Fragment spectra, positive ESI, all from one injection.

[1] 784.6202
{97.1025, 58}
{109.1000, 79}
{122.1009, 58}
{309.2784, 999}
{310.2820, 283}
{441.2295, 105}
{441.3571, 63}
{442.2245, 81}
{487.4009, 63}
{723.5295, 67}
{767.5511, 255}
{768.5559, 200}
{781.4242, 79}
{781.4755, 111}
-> Tentatively the lipid PE 40:1 (C45H88NO8P, [M+H-H2O]+). Estimated probability 0.58. Observed at 7.6 min.
Fragment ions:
97.1025: C7H13+
109.1000: C8H13+
309.2784: C20H37O2+

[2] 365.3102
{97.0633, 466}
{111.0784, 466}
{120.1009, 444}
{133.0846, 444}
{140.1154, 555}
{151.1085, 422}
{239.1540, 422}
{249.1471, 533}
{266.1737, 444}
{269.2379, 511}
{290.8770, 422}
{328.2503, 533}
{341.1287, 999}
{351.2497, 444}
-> Tentative composition C20H42N2NaO2+. This ion alone may not settle the call. Observed at 5.5 min.

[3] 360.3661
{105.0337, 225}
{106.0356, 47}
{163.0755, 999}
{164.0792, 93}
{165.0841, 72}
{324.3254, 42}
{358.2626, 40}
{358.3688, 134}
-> Composition C25H46N+; not identified further. Some main peaks are unassigned, so the spectrum may be mixed. Observed at 5.9 min.

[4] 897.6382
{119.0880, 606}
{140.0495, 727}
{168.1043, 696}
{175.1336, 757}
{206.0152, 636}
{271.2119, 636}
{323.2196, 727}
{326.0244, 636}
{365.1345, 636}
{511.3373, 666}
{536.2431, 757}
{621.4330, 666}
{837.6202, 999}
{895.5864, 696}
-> Tentative composition C56H90KO6+. Observed at 7.8 min.
Fragment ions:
175.1336: C9H19O3+
323.2196: C19H31O4+
621.4330: C42H62KO+
837.6202: C54H86KO4+

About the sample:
Organism: Homo sapiens
Instrument: maXis
Material: skin swab
Data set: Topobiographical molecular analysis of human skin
